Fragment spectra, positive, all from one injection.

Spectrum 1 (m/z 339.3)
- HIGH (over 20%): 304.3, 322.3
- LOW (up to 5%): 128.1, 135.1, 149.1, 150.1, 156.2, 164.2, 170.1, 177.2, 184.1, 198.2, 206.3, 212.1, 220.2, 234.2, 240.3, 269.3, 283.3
Best ion formula, uncertain: C22H44NO+. The selected precursor is its M+1 isotope peak. RT = 2481 s Collision energy 35.

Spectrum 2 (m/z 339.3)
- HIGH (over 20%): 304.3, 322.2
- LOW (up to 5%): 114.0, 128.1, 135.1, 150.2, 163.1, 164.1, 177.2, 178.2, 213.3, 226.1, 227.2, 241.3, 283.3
Best ion formula, uncertain: C22H44NO+. The selected precursor is its M+1 isotope peak. RT = 2515 s Collision energy 35.

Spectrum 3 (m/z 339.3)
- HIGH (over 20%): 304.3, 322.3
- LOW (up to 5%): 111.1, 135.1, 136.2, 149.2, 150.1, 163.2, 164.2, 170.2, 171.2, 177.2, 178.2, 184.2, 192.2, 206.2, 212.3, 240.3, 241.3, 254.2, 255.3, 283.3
Best ion formula, uncertain: C22H44NO+. The selected precursor is its M+1 isotope peak. RT = 2517 s Collision energy 35.

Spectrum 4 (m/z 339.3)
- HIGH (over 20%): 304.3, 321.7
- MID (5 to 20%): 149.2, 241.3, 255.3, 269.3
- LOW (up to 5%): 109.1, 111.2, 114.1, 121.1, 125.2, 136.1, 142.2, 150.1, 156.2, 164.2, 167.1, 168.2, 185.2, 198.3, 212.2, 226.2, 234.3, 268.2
Best ion formula, uncertain: C22H44NO+. The selected precursor is its M+1 isotope peak. RT = 2524 s Collision energy 35.

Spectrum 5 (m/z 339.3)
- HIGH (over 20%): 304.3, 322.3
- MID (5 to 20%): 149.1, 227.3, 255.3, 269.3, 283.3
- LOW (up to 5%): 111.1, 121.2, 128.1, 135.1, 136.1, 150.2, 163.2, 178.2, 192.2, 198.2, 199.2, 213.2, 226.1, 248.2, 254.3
Best ion formula, uncertain: C22H44NO+. The selected precursor is its M+1 isotope peak. RT = 2531 s Collision energy 35.

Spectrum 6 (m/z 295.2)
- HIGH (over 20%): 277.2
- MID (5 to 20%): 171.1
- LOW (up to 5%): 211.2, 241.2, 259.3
Best ion formula, uncertain: C18H31O3+. A better scan would help confirm this. RT = 2533 s Collision energy 35.

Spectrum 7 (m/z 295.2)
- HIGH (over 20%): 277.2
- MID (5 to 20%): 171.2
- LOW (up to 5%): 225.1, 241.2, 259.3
Best ion formula, uncertain: C18H31O3+. A better scan would help confirm this. RT = 2535 s Collision energy 35.

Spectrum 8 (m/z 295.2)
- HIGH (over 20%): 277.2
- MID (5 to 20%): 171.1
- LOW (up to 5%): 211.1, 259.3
Best ion formula, uncertain: C18H31O3+. A better scan would help confirm this. RT = 2538 s Collision energy 35.

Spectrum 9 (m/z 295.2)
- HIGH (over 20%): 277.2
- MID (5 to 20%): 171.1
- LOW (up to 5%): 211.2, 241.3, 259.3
Best ion formula, uncertain: C18H31O3+. A better scan would help confirm this. RT = 2540 s Collision energy 35.

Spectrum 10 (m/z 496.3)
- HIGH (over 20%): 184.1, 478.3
Best ion formula, uncertain: C24H51NO7P+. A better scan would help confirm this. RT = 2576 s Collision energy 35.

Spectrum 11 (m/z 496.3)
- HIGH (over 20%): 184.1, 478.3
Best ion formula, uncertain: C24H51NO7P+. A better scan would help confirm this. RT = 2578 s Collision energy 35.

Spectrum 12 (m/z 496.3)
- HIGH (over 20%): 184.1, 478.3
Best ion formula, uncertain: C24H51NO7P+. A better scan would help confirm this. RT = 2581 s Collision energy 35.

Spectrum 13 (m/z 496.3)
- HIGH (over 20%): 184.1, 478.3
Best ion formula, uncertain: C24H51NO7P+. RT = 2582 s Collision energy 35.

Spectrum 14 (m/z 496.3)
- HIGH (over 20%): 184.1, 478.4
Ion formula C24H51NO7P+; adduct and structure open. A better scan would help confirm this. RT = 2584 s Collision energy 35.

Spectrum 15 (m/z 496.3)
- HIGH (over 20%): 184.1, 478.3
Best ion formula, uncertain: C24H51NO7P+. A better scan would help confirm this. RT = 2585 s Collision energy 35.

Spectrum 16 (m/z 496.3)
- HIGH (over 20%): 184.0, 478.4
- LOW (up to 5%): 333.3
Ion formula C24H51NO7P+; adduct and structure open. A better scan would help confirm this. RT = 2587 s Collision energy 35.

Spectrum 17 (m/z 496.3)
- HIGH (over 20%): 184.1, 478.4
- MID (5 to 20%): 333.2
Best ion formula, uncertain: C24H51NO7P+. A better scan would help confirm this. RT = 2589 s Collision energy 35.

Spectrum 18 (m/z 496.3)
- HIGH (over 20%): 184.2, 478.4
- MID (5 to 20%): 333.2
Ion formula C24H51NO7P+; adduct and structure open. A better scan would help confirm this. RT = 2591 s Collision energy 35.

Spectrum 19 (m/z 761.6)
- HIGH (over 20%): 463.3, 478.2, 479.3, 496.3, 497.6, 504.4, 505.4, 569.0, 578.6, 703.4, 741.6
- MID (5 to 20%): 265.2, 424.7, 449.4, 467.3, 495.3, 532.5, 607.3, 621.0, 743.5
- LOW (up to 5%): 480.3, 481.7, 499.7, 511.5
Best ion formula, uncertain: C42H83NO8P+. The selected precursor is its M+1 isotope peak. RT = 2625 s Collision energy 35.

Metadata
Organisms in the study include: Solanum lycopersicum, Solanum peruvianum, Solanum pennellii, Solanum galapagense
Acquired on: LTQ-FT (Thermo Fisher Scientific)
This injection: tissue: fruit; cultivar: LA1777; organism: Solanum habrochaites
Dataset: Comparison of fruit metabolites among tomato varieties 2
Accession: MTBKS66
